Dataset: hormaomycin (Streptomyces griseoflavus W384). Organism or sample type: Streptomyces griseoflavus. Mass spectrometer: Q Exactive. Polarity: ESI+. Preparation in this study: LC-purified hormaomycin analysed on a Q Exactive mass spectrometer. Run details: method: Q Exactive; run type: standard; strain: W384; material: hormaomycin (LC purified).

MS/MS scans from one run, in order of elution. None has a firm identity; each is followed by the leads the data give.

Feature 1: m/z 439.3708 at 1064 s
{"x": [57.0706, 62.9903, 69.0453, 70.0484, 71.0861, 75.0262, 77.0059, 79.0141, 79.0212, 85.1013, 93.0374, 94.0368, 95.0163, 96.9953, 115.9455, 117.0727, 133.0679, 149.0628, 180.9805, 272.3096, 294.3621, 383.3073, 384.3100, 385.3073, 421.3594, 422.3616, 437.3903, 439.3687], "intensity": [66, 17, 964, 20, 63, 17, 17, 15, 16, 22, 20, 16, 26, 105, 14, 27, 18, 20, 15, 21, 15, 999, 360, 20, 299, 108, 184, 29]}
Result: Low-mass fragments fit 71.0861 C5H11+, 69.0453 C3H5N2+, 57.0706 C4H9+. No formula scored well. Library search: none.

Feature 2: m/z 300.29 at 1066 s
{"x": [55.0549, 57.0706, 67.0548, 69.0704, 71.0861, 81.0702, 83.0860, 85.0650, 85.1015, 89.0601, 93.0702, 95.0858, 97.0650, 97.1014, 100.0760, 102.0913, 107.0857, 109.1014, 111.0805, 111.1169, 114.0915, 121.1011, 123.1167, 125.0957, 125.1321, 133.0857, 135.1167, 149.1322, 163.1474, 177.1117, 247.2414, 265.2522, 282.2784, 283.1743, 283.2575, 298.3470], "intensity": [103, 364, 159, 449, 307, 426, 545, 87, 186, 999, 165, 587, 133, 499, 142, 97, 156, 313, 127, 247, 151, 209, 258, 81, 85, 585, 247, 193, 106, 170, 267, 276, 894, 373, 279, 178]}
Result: Low-mass fragments fit 114.0915 C6H12NO+, 111.1169 C8H15+, 102.0913 C5H12NO+, 100.0760 C5H10NO+, 97.1014 C7H13+, 97.0650 C6H9O+, 95.0858 C7H11+, 93.0702 C7H9+, 89.0601 C4H9O2+, 85.1015 C6H13+, 85.0650 C5H9O+, 83.0860 C6H11+, 81.0702 C6H9+, 71.0861 C5H11+, 69.0704 C5H9+, 67.0548 C5H7+, 57.0706 C4H9+, 55.0549 C4H7+. No formula scored well. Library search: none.

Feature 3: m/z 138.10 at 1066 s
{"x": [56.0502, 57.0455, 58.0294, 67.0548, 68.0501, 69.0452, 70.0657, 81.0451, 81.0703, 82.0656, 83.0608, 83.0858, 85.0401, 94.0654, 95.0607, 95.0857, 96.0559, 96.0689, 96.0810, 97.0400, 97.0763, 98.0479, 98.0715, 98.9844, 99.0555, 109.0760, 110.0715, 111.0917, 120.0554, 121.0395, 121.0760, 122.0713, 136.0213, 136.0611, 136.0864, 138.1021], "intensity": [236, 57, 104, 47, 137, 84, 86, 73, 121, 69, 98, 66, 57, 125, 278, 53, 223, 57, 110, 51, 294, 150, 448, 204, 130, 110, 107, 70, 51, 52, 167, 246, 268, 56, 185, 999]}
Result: Low-mass fragments fit 70.0657 C4H8N+, 57.0455 C2H5N2+, 56.0502 C3H6N+. No formula scored well. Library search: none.

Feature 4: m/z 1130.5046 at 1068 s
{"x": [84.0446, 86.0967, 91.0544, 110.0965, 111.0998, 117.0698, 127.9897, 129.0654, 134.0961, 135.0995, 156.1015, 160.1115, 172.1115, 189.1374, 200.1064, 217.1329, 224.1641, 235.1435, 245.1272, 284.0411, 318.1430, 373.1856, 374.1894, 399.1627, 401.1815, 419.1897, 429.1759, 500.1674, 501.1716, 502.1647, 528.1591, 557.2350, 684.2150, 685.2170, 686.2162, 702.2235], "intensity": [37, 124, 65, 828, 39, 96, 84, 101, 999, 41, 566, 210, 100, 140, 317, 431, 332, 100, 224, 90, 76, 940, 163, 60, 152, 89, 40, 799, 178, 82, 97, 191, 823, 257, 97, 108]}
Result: Low-mass fragments fit 134.0961 C9H12N+, 117.0698 C9H9+, 110.0965 C7H12N+, 91.0544 C7H7+, 86.0967 C5H12N+. No formula scored well. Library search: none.

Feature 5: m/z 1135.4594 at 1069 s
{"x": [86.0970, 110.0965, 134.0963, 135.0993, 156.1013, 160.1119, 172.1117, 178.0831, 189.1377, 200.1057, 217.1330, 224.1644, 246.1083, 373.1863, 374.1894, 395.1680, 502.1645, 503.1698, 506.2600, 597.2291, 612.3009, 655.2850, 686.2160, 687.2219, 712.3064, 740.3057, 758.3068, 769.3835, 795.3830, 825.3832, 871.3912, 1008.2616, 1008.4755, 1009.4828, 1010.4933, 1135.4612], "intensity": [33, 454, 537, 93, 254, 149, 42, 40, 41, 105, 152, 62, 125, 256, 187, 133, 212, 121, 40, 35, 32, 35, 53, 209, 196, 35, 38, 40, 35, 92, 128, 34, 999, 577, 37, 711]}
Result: Low-mass fragments fit 160.1119 C11H14N+, 134.0963 C9H12N+, 110.0965 C7H12N+. No formula scored well. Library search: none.

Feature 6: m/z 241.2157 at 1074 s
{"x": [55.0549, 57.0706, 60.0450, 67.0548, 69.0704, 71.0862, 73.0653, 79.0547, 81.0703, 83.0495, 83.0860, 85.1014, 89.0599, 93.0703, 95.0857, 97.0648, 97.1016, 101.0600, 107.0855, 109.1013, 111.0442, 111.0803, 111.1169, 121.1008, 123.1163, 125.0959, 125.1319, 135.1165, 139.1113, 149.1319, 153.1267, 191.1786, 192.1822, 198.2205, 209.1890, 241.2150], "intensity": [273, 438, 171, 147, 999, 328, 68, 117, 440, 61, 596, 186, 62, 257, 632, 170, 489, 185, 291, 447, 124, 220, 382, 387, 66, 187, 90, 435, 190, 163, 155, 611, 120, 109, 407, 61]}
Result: Low-mass fragments fit 111.1169 C8H15+, 109.1013 C8H13+, 101.0600 C5H9O2+, 97.1016 C7H13+, 97.0648 C6H9O+, 95.0857 C7H11+, 89.0599 C4H9O2+, 85.1014 C6H13+, 83.0860 C6H11+, 83.0495 C5H7O+, 81.0703 C6H9+, 73.0653 C4H9O+, 71.0862 C5H11+, 69.0704 C5H9+, 67.0548 C5H7+, 57.0706 C4H9+, 55.0549 C4H7+. No formula scored well. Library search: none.

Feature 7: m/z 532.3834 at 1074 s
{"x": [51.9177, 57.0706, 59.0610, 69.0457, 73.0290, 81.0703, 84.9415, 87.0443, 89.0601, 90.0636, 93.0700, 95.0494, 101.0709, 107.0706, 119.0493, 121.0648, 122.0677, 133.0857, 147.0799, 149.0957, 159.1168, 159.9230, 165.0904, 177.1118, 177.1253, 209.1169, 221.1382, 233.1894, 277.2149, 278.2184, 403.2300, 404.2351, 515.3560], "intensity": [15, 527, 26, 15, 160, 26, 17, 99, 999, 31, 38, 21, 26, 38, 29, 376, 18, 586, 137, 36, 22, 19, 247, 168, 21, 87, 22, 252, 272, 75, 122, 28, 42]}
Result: Low-mass fragments fit 121.0648 C8H9O+, 89.0601 C4H9O2+, 87.0443 C4H7O2+, 73.0290 C3H5O2+, 57.0706 C4H9+. No formula scored well. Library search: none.

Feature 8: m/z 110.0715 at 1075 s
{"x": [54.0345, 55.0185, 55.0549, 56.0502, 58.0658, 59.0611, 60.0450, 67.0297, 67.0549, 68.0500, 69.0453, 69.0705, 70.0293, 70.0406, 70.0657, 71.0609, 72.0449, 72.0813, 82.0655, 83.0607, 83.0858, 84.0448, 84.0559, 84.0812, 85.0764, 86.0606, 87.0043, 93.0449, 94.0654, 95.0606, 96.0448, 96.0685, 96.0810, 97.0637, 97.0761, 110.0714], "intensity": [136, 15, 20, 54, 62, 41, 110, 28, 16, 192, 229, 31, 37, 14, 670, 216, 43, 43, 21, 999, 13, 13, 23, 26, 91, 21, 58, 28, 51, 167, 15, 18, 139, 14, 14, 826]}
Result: Low-mass fragments fit 95.0606 C5H7N2+, 83.0607 C4H7N2+, 69.0453 C3H5N2+, 68.0500 C4H6N+, 58.0658 C3H8N+, 56.0502 C3H6N+, 54.0345 C3H4N+. No formula scored well. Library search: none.

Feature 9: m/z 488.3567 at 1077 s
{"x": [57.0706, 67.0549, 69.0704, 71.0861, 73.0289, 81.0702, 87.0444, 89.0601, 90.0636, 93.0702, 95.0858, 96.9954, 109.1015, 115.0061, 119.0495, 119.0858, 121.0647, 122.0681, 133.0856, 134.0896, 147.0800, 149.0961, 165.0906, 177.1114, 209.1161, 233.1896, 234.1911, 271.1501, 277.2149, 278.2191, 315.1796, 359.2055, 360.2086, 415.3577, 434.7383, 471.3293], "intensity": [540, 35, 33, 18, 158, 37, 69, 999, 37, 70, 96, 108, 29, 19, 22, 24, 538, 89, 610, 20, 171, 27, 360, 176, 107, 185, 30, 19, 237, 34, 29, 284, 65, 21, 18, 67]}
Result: Low-mass fragments fit 95.0858 C7H11+, 93.0702 C7H9+, 89.0601 C4H9O2+, 87.0444 C4H7O2+, 73.0289 C3H5O2+, 57.0706 C4H9+. No formula scored well. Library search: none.

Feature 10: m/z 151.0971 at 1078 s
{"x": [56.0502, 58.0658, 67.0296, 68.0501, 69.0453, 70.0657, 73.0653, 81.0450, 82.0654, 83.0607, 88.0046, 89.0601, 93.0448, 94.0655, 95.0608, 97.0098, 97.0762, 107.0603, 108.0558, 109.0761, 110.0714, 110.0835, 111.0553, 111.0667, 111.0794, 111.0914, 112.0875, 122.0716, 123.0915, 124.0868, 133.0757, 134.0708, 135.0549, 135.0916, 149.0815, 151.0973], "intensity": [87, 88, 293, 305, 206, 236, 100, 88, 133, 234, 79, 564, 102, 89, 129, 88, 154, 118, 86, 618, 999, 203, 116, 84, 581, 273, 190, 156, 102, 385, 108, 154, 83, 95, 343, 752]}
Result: Low-mass fragments fit 149.0815 C6H13O4+, 124.0868 C6H10N3+, 123.0915 C7H11N2+, 122.0716 C6H8N3+, 112.0875 C5H10N3+, 111.0667 C4H7N4+, 110.0714 C5H8N3+, 109.0761 C6H9N2+, 108.0558 C5H6N3+, 107.0603 C6H7N2+, 97.0762 C5H9N2+, 95.0608 C5H7N2+, 94.0655 C6H8N+, 93.0448 C5H5N2+, 89.0601 C4H9O2+, 83.0607 C4H7N2+, 82.0654 C5H8N+, 81.0450 C4H5N2+, 73.0653 C4H9O+, 70.0657 C4H8N+, 69.0453 C3H5N2+, 68.0501 C4H6N+, 67.0296 C3H3N2+, 58.0658 C3H8N+, 56.0502 C3H6N+. No formula scored well. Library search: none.

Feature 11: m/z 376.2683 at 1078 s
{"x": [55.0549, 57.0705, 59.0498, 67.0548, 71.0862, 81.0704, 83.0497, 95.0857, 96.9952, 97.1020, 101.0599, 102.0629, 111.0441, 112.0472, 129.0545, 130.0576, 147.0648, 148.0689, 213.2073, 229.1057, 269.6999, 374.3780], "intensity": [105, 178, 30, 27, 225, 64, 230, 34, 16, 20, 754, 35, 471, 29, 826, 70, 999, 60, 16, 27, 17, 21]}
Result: Low-mass fragments fit 111.0441 C6H7O2+, 101.0599 C5H9O2+, 83.0497 C5H7O+, 81.0704 C6H9+, 71.0862 C5H11+, 57.0705 C4H9+, 55.0549 C4H7+. No formula scored well. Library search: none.

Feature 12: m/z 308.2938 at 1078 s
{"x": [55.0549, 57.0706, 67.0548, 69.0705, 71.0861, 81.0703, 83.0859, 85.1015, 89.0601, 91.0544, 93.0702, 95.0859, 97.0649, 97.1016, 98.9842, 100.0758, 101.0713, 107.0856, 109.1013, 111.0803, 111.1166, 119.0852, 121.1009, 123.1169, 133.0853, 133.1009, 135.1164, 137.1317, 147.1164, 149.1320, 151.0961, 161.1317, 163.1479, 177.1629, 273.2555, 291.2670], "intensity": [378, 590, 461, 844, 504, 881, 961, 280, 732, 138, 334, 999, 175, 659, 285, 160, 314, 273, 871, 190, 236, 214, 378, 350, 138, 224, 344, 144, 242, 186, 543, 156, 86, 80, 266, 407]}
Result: Low-mass fragments fit 163.1479 C12H19+, 123.1169 C9H15+, 121.1009 C9H13+, 111.1166 C8H15+, 109.1013 C8H13+, 107.0856 C8H11+, 101.0713 C4H9N2O+, 100.0758 C5H10NO+, 97.1016 C7H13+, 97.0649 C6H9O+, 95.0859 C7H11+, 93.0702 C7H9+, 91.0544 C7H7+, 89.0601 C4H9O2+, 85.1015 C6H13+, 83.0859 C6H11+, 81.0703 C6H9+, 71.0861 C5H11+, 69.0705 C5H9+, 67.0548 C5H7+, 57.0706 C4H9+, 55.0549 C4H7+. No formula scored well. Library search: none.

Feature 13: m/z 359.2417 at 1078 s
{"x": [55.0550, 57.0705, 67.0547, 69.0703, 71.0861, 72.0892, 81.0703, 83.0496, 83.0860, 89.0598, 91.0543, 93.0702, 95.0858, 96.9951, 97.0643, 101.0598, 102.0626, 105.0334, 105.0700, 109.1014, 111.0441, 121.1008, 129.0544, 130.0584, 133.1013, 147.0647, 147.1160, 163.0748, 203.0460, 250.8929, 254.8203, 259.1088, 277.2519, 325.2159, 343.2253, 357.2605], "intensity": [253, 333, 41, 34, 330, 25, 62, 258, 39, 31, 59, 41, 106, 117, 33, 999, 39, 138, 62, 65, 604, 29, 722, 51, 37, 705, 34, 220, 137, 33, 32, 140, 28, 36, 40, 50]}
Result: Low-mass fragments fit 111.0441 C6H7O2+, 109.1014 C8H13+, 105.0700 C8H9+, 101.0598 C5H9O2+, 95.0858 C7H11+, 91.0543 C7H7+, 83.0496 C5H7O+, 81.0703 C6H9+, 71.0861 C5H11+, 57.0705 C4H9+, 55.0550 C4H7+. No formula scored well. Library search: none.

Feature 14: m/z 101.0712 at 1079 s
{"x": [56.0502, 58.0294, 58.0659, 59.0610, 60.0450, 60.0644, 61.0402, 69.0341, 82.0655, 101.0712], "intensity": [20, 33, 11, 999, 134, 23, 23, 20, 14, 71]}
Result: Low-mass fragments fit 60.0450 C2H6NO+, 59.0610 C2H7N2+. No formula scored well. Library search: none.

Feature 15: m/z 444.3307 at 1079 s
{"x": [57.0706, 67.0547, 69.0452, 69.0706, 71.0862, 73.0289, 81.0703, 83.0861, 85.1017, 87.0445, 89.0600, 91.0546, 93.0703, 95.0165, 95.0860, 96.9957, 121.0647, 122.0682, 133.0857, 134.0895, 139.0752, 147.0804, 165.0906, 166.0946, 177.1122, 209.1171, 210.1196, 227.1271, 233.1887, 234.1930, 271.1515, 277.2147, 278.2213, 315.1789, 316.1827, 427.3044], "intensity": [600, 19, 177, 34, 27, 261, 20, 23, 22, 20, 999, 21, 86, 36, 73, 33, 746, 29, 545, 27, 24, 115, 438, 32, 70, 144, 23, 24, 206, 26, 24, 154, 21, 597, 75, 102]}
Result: Low-mass fragments fit 95.0860 C7H11+, 93.0703 C7H9+, 89.0600 C4H9O2+, 73.0289 C3H5O2+, 69.0452 C3H5N2+, 57.0706 C4H9+. No formula scored well. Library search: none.

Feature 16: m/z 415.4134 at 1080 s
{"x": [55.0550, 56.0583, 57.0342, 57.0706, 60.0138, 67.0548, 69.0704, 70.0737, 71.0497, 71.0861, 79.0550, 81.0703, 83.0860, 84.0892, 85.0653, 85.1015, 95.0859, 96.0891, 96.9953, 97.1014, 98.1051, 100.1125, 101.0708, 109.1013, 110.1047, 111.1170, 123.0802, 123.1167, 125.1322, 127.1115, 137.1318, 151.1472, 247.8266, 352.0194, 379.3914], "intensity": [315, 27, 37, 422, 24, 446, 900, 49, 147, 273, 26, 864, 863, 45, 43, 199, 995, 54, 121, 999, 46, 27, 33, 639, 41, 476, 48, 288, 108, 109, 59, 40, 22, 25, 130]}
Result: Low-mass fragments fit 125.1322 C9H17+, 123.1167 C9H15+, 111.1170 C8H15+, 109.1013 C8H13+, 97.1014 C7H13+, 95.0859 C7H11+, 85.1015 C6H13+, 83.0860 C6H11+, 81.0703 C6H9+, 71.0861 C5H11+, 71.0497 C4H7O+, 69.0704 C5H9+, 67.0548 C5H7+, 57.0706 C4H9+, 55.0550 C4H7+. No formula scored well. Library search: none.
